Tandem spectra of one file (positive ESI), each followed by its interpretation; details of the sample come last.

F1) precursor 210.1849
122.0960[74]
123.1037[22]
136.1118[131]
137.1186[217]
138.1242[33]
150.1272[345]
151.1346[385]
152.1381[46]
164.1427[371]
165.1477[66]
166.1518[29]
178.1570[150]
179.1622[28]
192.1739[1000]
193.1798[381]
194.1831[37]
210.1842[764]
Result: Tentatively Coccinelline, CC1CC2CCCC3CCCC(C1)[N+]32[O-] (C13H23NO, [M+H]+). tR 226 s.
Structure candidates for C13H23NO [M+H]+, most likely first: Coccinelline, CC1CC2CCCC3CCCC(C1)[N+]32[O-], p=0.53; other, p=0.47
Peak formulas, by exact mass: 122.0960 = C8H12N+ loss of C5H12O; 136.1118 = C9H14N+ loss of C4H10O; 150.1272 = C10H16N+ loss of C3H8O; 164.1427 = C11H18N+ loss of C2H6O; 178.1570 = C12H20N+ loss of CH4O; 192.1739 = C13H22N+ loss of H2O; 210.1842 = C13H24NO+ (precursor)

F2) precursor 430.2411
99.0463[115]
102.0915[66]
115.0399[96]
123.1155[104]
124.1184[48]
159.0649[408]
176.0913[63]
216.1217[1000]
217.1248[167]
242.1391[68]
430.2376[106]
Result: [M+H]+ of C21H35NO8, probably COC(=O)CCC(=O)OCCN1C(C)(C)CC(OC(=O)CCC(=O)OC)CC1(C)C. Likely class: Carboxylic acids and derivatives. tR 253 s.
Structure candidates for C21H35NO8 [M+H]+, most likely first: COC(=O)CCC(=O)OCCN1C(C)(C)CC(OC(=O)CCC(=O)OC)CC1(C)C, p=0.78; other, p=0.22
Peak formulas, by exact mass: 102.0915 = C5H12NO+; 115.0399 = C5H7O3+ from *C(=O)CCC(=O)OC; 123.1155 = C9H15+; 159.0649 = C7H11O4+ from *CCOC(=O)CCC(=O)OC; 176.0913 = C7H14NO4+; 216.1217 = C10H18NO4+; 242.1391 = C12H20NO4+

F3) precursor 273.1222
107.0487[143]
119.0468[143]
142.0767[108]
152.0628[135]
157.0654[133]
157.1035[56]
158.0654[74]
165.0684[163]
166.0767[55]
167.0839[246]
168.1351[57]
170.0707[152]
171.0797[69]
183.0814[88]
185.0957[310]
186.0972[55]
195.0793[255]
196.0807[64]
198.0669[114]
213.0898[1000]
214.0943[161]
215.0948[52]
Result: Best ion formula, uncertain: C15H17N2O3+. tR 280 s.
Peak formulas, by exact mass: 107.0487 = C7H7O+; 119.0468 = C3H7N2O3+; 157.0654 = C11H9O+; 165.0684 = C13H9+; 167.0839 = C13H11+; 171.0797 = C12H11O+; 183.0814 = C13H11O+ loss of C2H6N2O2; 185.0957 = C13H13O+ loss of C2H4N2O2; 195.0793 = C14H11O+ loss of CH6N2O2; 213.0898 = C14H13O2+ loss of CH4N2O

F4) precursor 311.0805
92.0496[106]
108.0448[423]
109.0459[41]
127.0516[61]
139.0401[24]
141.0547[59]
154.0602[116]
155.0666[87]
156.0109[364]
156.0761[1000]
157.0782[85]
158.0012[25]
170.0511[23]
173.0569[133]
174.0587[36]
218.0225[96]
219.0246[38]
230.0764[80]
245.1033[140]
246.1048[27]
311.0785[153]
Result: [M+H]+ of C12H14N4O4S, probably Sulfadimethoxine, COc1cc(NS(=O)(=O)c2ccc(N)cc2)nc(OC)n1. Likely class: Benzene and substituted derivatives. tR 292 s.
Structure candidates for C12H14N4O4S [M+H]+, most likely first: Sulfadimethoxine, COc1cc(NS(=O)(=O)c2ccc(N)cc2)nc(OC)n1, p=0.78; sulphamoprine, COc1cc(OC)nc(NS(=O)(=O)c2ccc(N)cc2)n1, p=0.09; Sulfadoxine, COc1ncnc(NS(=O)(=O)c2ccc(N)cc2)c1OC, p=0.05; other, p=0.08
Peak formulas, by exact mass: 92.0496 = C6H6N+ from *c1ccc(N)cc1; 108.0448 = C6H6NO+; 127.0516 = C5H7N2O2+; 141.0547 = C7H9O3+; 154.0602 = C6H8N3O2+ from *Nc1cc(OC)nc(OC)n1; 156.0109 = C6H6NO2S+ from *S(=O)(=O)c1ccc(N)cc1; 156.0761 = C6H10N3O2+ from *Nc1cc(OC)nc(OC)n1; 173.0569 = C6H9N2O4+; 218.0225 = C6H8N3O4S+ from *S(=O)(=O)Nc1cc(OC)nc(OC)n1; 245.1033 = C12H13N4O2+ loss of H2O2S; 311.0785 = C12H15N4O4S+ (precursor)

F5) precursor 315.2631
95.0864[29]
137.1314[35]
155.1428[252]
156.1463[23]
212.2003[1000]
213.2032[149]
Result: Tentatively 2-[3-(decanoylamino)propyl-dimethylazaniumyl]acetate, CCCCCCCCCC(=O)NCCC[N+](C)(C)CC(=O)[O-] (C17H34N2O3, [M+H]+). tR 330 s.
Structure candidates for C17H34N2O3 [M+H]+, most likely first: 2-[3-(decanoylamino)propyl-dimethylazaniumyl]acetate, CCCCCCCCCC(=O)NCCC[N+](C)(C)CC(=O)[O-], p=0.53; other, p=0.47
Peak formulas, by exact mass: 155.1428 = C10H19O+; 212.2003 = C13H26NO+

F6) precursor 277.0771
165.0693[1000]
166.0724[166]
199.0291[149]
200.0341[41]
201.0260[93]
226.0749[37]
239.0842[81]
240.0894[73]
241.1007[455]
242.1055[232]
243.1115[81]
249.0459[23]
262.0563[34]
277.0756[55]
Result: [M+H-H2O]+ of C19H15ClO, probably (2-Chlorophenyl)diphenylmethanol, OC(c1ccccc1)(c1ccccc1)c1ccccc1Cl. Likely class: Triphenyl compounds. tR 355 s.
Structure candidates for C19H15ClO [M+H-H2O]+, most likely first: (2-Chlorophenyl)diphenylmethanol, OC(c1ccccc1)(c1ccccc1)c1ccccc1Cl, p=0.76; other, p=0.24
Peak formulas, by exact mass: 165.0693 = C13H9+; 199.0291 = C13H8Cl+ loss of C6H6; 241.1007 = C19H13+ loss of HCl; 277.0756 = C19H14Cl+ (precursor)

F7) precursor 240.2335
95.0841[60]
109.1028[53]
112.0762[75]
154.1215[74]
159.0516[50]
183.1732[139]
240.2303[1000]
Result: Best ion formula, uncertain: C15H30NO+. Possibly formed in the source. tR 378 s.
Peak formulas, by exact mass: 95.0841 = C7H11+; 109.1028 = C8H13+; 112.0762 = C6H10NO+; 154.1215 = C9H16NO+ loss of C6H14; 183.1732 = C12H23O+ loss of C3H7N; 240.2303 = C15H30NO+ (precursor)

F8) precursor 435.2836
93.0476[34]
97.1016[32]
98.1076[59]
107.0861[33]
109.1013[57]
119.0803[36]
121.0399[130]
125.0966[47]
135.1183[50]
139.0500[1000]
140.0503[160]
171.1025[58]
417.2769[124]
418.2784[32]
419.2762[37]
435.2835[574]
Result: Ion C24H39N2O5+, likely [M+H]+ of C24H38N2O5; structure open. tR 388 s.
Structure candidates for C24H38N2O5 [M+H]+, most likely first: O=C(O)CCCCCCCCCCCCCCCCC(=O)Nc1ncccc1C(=O)O (in silico), p=0.11; other, p=0.89
Peak formulas, by exact mass: 109.1013 = C8H13+; 121.0399 = C6H5N2O+; 125.0966 = C8H13O+; 135.1183 = C10H15+; 139.0500 = C6H7N2O2+; 140.0503 = C10H6N+; 171.1025 = C9H15O3+; 417.2769 = C24H37N2O4+ loss of H2O; 435.2835 = C24H39N2O5+ (precursor)

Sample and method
Source given for the study: Homo sapiens
Instrument: maXis
Preparation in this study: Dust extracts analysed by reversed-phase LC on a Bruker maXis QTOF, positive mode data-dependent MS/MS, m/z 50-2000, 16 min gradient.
Material: child mattress dust
Health: no asthma
Project: Mattress Dust
Tags: asthma
Accession: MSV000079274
